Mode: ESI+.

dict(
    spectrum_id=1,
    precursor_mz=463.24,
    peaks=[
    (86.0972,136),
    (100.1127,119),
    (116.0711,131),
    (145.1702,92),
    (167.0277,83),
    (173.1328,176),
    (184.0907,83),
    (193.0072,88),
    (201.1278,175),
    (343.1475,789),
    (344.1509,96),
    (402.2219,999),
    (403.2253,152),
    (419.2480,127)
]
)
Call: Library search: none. Formula: undetermined. Fragments with one fitting formula: 145.1702 C8H21N2+, 116.0711 C5H10NO2+, 100.1127 C6H14N+, 86.0972 C5H12N+. RT = 29.9 min

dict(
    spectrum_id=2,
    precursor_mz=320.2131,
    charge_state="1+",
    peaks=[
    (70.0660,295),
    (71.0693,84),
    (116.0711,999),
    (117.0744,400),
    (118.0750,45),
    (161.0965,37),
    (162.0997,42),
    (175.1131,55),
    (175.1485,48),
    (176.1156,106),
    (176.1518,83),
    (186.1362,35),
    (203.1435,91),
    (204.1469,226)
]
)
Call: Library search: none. Formula: undetermined. Fragments with one fitting formula: 116.0711 C5H10NO2+, 70.0660 C4H8N+. Often a marker: 70.0660 (proline immonium); isomers are possible. RT = 31.4 min

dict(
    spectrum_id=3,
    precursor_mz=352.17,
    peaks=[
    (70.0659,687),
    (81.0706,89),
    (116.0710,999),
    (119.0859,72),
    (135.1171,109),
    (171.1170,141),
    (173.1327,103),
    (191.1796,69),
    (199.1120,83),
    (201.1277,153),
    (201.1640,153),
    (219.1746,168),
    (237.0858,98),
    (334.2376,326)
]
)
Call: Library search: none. Formula: undetermined. Fragments with one fitting formula: 171.1170 C13H15+, 119.0859 C9H11+, 116.0710 C5H10NO2+, 81.0706 C6H9+, 70.0659 C4H8N+. Often a marker: 70.0659 (proline immonium); isomers are possible. RT = 30.7 min

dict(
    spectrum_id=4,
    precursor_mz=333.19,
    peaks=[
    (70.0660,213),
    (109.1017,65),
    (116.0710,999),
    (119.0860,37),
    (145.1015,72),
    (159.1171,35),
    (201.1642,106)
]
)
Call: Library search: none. Formula: undetermined. Fragments with one fitting formula: 145.1015 C11H13+, 116.0710 C5H10NO2+, 109.1017 C8H13+, 70.0660 C4H8N+. Often a marker: 70.0660 (proline immonium); isomers are possible. RT = 30.2 min

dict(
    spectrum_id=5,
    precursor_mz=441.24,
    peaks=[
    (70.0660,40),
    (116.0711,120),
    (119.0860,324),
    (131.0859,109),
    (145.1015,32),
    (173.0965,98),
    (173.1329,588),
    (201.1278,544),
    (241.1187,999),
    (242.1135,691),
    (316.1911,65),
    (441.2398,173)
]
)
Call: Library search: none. Formula: undetermined. Fragments with one fitting formula: 131.0859 C10H11+, 119.0860 C9H11+, 116.0711 C5H10NO2+. RT = 30.6 min

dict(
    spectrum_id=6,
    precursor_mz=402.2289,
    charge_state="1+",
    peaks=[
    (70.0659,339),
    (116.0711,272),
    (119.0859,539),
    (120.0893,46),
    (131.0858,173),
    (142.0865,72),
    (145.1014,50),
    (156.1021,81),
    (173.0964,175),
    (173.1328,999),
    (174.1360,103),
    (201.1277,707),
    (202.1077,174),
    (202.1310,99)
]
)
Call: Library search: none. Formula: undetermined. Fragments with one fitting formula: 131.0858 C10H11+, 119.0859 C9H11+, 116.0711 C5H10NO2+, 70.0659 C4H8N+. Often a marker: 70.0659 (proline immonium); isomers are possible. RT = 30.5 min

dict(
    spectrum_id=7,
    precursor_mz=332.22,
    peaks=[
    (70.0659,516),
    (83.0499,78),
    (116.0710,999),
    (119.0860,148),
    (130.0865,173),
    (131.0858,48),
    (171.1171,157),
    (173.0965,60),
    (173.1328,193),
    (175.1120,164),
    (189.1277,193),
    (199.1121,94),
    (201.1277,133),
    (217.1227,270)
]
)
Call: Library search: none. Formula: undetermined. Fragments with one fitting formula: 119.0860 C9H11+, 116.0710 C5H10NO2+, 83.0499 C5H7O+, 70.0659 C4H8N+. Often a marker: 70.0659 (proline immonium); isomers are possible. RT = 30.0 min

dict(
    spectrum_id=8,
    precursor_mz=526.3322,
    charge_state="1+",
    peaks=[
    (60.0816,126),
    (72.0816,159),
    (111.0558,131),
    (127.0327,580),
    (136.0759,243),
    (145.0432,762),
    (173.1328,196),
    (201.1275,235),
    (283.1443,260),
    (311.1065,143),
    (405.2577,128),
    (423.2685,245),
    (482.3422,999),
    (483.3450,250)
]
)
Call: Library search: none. Formula: undetermined. Fragments with one fitting formula: 111.0558 C5H7N2O+, 72.0816 C4H10N+, 60.0816 C3H10N+. RT = 31.1 min

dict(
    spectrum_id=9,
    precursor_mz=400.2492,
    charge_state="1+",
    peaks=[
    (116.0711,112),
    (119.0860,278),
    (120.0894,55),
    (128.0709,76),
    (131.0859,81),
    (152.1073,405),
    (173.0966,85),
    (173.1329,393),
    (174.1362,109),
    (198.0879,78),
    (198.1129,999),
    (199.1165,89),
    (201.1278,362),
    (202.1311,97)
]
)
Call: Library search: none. Formula: undetermined. Fragments with one fitting formula: 131.0859 C10H11+, 128.0709 C6H10NO2+, 119.0860 C9H11+, 116.0711 C5H10NO2+. RT = 31.4 min

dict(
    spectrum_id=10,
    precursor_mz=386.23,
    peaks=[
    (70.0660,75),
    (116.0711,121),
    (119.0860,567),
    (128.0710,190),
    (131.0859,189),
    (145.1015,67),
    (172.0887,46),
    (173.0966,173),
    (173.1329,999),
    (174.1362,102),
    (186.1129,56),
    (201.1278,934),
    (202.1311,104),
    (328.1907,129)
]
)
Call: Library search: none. Formula: undetermined. Fragments with one fitting formula: 145.1015 C11H13+, 131.0859 C10H11+, 128.0710 C6H10NO2+, 119.0860 C9H11+, 116.0711 C5H10NO2+, 70.0660 C4H8N+. RT = 29.9 min

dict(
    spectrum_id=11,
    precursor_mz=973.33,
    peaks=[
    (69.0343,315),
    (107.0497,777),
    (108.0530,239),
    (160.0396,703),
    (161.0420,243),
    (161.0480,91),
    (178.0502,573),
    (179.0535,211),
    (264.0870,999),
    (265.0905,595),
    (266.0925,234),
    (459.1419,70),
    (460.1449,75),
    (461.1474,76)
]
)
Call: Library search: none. Formula: undetermined. Fragments with one fitting formula: 107.0497 C7H7O+, 69.0343 C4H5O+. RT = 31.3 min

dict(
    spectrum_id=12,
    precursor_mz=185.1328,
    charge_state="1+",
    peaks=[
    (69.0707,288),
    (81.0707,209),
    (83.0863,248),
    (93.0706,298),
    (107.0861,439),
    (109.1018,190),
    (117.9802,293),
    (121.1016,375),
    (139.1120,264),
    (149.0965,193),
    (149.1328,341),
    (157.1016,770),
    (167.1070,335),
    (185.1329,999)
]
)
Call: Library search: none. Formula: undetermined. Fragments with one fitting formula: 157.1016 C12H13+, 107.0861 C8H11+, 93.0706 C7H9+, 83.0863 C6H11+, 81.0707 C6H9+, 69.0707 C5H9+. RT = 30.0 min

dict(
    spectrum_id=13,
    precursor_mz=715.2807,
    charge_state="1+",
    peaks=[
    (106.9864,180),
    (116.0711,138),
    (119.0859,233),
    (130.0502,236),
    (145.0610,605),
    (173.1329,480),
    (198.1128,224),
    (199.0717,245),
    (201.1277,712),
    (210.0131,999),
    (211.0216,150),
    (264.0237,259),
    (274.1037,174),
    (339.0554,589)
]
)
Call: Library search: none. Formula: undetermined. Fragments with one fitting formula: 145.0610 C5H9N2O3+, 130.0502 C5H8NO3+, 119.0859 C9H11+, 116.0711 C5H10NO2+. RT = 30.8 min

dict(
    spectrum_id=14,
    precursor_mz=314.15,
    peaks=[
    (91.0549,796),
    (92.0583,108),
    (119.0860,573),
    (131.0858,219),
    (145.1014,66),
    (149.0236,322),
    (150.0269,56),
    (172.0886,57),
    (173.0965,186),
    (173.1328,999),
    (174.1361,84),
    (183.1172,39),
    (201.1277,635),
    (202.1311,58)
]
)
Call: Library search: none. Formula: undetermined. Fragments with one fitting formula: 145.1014 C11H13+, 131.0858 C10H11+, 119.0860 C9H11+, 91.0549 C7H7+. Often a marker: 91.0549 (benzyl or tropylium); isomers are possible. RT = 31.1 min

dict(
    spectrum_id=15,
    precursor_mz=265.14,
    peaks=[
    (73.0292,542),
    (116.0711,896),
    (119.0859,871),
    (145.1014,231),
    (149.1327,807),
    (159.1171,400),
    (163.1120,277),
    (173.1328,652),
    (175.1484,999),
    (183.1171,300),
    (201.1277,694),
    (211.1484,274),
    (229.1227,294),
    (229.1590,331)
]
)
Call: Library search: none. Formula: undetermined. Fragments with one fitting formula: 149.1327 C11H17+, 116.0711 C5H10NO2+, 73.0292 C3H5O2+. RT = 31.3 min

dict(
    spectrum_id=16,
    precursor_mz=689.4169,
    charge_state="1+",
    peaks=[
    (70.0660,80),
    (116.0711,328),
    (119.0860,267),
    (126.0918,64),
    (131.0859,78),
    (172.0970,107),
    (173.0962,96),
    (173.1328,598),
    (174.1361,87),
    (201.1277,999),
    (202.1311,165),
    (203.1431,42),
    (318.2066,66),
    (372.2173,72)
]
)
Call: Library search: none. Formula: undetermined. Fragments with one fitting formula: 131.0859 C10H11+, 126.0918 C7H12NO+, 119.0860 C9H11+, 116.0711 C5H10NO2+, 70.0660 C4H8N+. RT = 30.3 min

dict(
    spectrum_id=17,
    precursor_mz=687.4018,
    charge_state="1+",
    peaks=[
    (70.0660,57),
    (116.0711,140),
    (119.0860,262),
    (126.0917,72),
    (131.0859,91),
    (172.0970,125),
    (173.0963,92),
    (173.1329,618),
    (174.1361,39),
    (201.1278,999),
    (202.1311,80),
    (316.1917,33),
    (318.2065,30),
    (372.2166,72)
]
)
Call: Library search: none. Formula: undetermined. Fragments with one fitting formula: 131.0859 C10H11+, 126.0917 C7H12NO+, 119.0860 C9H11+, 116.0711 C5H10NO2+, 70.0660 C4H8N+. RT = 30.3 min

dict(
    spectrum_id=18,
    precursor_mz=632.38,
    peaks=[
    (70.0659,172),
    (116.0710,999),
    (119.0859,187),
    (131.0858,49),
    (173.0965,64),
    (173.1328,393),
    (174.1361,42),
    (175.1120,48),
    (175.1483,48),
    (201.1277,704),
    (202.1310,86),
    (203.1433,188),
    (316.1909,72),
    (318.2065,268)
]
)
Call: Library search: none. Formula: undetermined. Fragments with one fitting formula: 119.0859 C9H11+, 116.0710 C5H10NO2+, 70.0659 C4H8N+. Often a marker: 70.0659 (proline immonium); isomers are possible. RT = 29.9 min

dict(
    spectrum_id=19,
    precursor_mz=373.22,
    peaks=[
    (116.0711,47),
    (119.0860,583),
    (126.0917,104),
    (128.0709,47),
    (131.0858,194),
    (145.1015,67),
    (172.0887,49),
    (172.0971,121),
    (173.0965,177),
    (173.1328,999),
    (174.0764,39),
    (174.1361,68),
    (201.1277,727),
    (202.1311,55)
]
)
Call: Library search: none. Formula: undetermined. Fragments with one fitting formula: 145.1015 C11H13+, 131.0858 C10H11+, 126.0917 C7H12NO+, 119.0860 C9H11+. RT = 30.6 min

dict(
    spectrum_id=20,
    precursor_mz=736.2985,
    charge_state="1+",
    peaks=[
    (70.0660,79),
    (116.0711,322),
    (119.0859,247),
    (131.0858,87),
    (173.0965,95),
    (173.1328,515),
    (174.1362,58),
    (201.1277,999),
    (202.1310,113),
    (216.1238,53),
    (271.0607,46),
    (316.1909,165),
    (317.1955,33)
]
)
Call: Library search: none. Formula: undetermined. Fragments with one fitting formula: 131.0858 C10H11+, 119.0859 C9H11+, 116.0711 C5H10NO2+, 70.0660 C4H8N+. RT = 30.7 min

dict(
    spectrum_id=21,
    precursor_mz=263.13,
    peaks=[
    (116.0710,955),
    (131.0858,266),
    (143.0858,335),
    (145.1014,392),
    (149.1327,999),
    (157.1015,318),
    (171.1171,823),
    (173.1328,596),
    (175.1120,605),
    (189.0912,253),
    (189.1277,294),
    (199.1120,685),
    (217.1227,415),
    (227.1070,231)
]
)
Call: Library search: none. Formula: undetermined. Fragments with one fitting formula: 171.1171 C13H15+, 157.1015 C12H13+, 149.1327 C11H17+, 145.1014 C11H13+, 143.0858 C11H11+, 131.0858 C10H11+. RT = 31.5 min

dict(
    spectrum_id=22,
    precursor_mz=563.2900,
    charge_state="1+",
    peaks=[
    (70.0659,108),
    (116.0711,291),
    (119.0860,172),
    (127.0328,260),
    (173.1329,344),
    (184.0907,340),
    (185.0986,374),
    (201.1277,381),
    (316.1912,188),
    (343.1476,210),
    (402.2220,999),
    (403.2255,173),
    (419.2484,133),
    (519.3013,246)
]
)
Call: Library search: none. Formula: undetermined. Fragments with one fitting formula: 119.0860 C9H11+, 116.0711 C5H10NO2+, 70.0659 C4H8N+. RT = 30.7 min

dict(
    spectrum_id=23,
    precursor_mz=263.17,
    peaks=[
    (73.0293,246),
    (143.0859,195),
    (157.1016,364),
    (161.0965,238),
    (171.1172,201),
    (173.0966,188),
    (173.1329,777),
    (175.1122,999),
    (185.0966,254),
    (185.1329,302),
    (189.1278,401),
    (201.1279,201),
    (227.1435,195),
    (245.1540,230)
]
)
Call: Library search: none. Formula: undetermined. Fragments with one fitting formula: 73.0293 C3H5O2+. RT = 30.3 min

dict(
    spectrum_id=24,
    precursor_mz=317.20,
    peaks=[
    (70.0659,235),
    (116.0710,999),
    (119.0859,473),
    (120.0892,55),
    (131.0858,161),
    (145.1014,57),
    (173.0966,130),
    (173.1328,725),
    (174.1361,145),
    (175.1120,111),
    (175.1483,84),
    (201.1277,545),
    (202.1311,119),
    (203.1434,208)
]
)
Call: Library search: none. Formula: undetermined. Fragments with one fitting formula: 145.1014 C11H13+, 131.0858 C10H11+, 119.0859 C9H11+, 116.0710 C5H10NO2+, 70.0659 C4H8N+. Often a marker: 70.0659 (proline immonium); isomers are possible. RT = 29.9 min

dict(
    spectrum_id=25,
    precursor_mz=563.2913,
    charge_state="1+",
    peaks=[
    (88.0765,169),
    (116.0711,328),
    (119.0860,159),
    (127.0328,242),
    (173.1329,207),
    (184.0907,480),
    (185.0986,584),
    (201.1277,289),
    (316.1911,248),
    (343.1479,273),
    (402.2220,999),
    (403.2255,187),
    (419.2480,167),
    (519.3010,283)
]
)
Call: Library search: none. Formula: undetermined. Fragments with one fitting formula: 119.0860 C9H11+, 116.0711 C5H10NO2+, 88.0765 C4H10NO+. RT = 31.1 min

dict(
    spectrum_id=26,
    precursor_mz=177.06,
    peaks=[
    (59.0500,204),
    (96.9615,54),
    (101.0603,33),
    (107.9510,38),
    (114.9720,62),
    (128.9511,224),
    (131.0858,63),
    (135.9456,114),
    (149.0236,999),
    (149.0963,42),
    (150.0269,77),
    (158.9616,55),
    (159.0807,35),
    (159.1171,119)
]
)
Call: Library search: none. Formula: undetermined. Fragments with one fitting formula: 131.0858 C10H11+, 59.0500 C3H7O+. RT = 30.3 min

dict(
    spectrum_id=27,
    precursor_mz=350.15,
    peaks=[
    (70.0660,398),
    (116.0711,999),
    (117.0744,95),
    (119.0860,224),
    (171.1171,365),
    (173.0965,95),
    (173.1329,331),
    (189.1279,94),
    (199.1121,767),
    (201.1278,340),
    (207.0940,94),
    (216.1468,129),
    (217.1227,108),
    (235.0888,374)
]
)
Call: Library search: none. Formula: undetermined. Fragments with one fitting formula: 171.1171 C13H15+, 119.0860 C9H11+, 116.0711 C5H10NO2+, 70.0660 C4H8N+. Often a marker: 70.0660 (proline immonium); isomers are possible. RT = 30.0 min

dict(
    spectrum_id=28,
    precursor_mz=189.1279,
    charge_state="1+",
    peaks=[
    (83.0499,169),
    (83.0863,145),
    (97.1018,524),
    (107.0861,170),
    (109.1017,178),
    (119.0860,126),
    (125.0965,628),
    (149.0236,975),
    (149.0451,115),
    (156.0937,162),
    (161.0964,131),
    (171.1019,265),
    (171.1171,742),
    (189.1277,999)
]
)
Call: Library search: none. Formula: undetermined. Fragments with one fitting formula: 171.1171 C13H15+, 119.0860 C9H11+, 109.1017 C8H13+, 107.0861 C8H11+, 97.1018 C7H13+, 83.0863 C6H11+, 83.0499 C5H7O+. RT = 30.6 min

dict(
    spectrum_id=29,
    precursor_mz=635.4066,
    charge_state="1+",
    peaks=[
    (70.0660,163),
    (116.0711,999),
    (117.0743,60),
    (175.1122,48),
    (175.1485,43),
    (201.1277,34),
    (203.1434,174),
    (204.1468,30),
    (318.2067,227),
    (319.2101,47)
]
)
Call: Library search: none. Formula: undetermined. Fragments with one fitting formula: 116.0711 C5H10NO2+, 70.0660 C4H8N+. Often a marker: 70.0660 (proline immonium); isomers are possible. RT = 29.9 min

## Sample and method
Species: Aspergillus aculeatus
Mass spectrometer: Q Exactive
Data set: FAC-MS A terreus
